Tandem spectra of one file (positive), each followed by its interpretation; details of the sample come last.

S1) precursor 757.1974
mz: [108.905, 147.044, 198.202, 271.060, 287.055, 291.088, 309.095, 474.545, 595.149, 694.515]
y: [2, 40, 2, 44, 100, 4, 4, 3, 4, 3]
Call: C36H37O18+; most likely C36H36O18 as [M+H]+. No structure assigned. Confidence 0.76. tR 4.6 min.
Peaks:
  m/z 147.044 C9H7O2+
  m/z 271.060 C15H11O5+
  m/z 287.055 C15H11O6+

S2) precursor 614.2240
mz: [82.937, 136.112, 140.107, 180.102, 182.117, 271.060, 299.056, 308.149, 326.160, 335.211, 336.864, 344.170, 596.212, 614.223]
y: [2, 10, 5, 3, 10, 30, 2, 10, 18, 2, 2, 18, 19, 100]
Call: Mass differences fit H2O to 596.212. Candidate ion formulas, none certain: C31H36NO12+ (score 0.77, explains 89%). If right, neutral C31H35NO12, [M+H]+. Assuming C31H36NO12+: assigned ions: 596.212 C31H34NO11+, 344.170 C16H26NO7+, 326.160 C16H24NO6+, 308.149 C16H22NO5+, 299.056 C16H11O6+, 271.060 C15H11O5+, 182.117 C10H16NO2+, 180.102 C10H14NO2+, 140.107 C8H14NO+, 136.112 C9H14N+. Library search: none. tR 4.6 min.

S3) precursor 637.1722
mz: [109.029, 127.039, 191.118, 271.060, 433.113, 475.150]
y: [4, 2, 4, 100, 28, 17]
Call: C29H33O16+; most likely C29H32O16 as [M+H]+. No structure assigned. Confidence 0.90. tR 4.6 min.
Peaks:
  m/z 271.060 C15H11O5+
  m/z 433.113 C21H21O10+

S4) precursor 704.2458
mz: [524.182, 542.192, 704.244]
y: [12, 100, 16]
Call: Best ion formula, uncertain: C31H43N3NaO12S+. This ion alone may not settle the call. Confidence 0.52. tR 4.7 min.
Peaks:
  m/z 524.182 C25H31N3NaO6S+
  m/z 704.244 C31H43N3NaO12S+ precursor

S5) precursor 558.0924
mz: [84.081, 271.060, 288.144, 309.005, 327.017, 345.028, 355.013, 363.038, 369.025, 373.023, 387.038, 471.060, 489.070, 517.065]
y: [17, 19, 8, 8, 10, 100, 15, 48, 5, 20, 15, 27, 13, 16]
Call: Mass differences fit C8H13NO5 to 355.013. Fragments with one fitting formula: 84.081 C5H10N+. No formula scored well. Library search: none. tR 4.7 min.

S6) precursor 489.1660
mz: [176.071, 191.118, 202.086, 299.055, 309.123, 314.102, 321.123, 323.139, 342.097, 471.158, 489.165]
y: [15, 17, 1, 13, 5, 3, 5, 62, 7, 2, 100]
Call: Best ion formula, uncertain: C27H25N2O7+. Confidence 0.79. tR 4.7 min.
Peaks:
  m/z 176.071 C10H10NO2+
  m/z 191.118 C11H15N2O+
  m/z 299.055 C16H11O6+
  m/z 309.123 C18H17N2O3+
  m/z 314.102 C17H16NO5+
  m/z 321.123 C19H17N2O3+
  m/z 323.139 C19H19N2O3+
  m/z 342.097 C18H16NO6+
  m/z 489.165 C27H25N2O7+ precursor

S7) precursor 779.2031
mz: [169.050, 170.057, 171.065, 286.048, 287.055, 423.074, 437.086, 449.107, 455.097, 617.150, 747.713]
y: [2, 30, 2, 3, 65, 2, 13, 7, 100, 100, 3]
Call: Mass differences fit C6H10O5 to 617.150, C12H20O10 to 455.097. No formula scored well. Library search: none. tR 4.7 min.

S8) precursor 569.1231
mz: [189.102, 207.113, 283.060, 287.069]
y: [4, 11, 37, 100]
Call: Candidate ion formulas, none certain: C23H25N2O15+ (score 0.18, explains 95%). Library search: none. tR 4.7 min.

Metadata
Source: Genista tinctoria
MS platform: Orbitrap Fusion
Setting: botanical garden, adult live plants
Data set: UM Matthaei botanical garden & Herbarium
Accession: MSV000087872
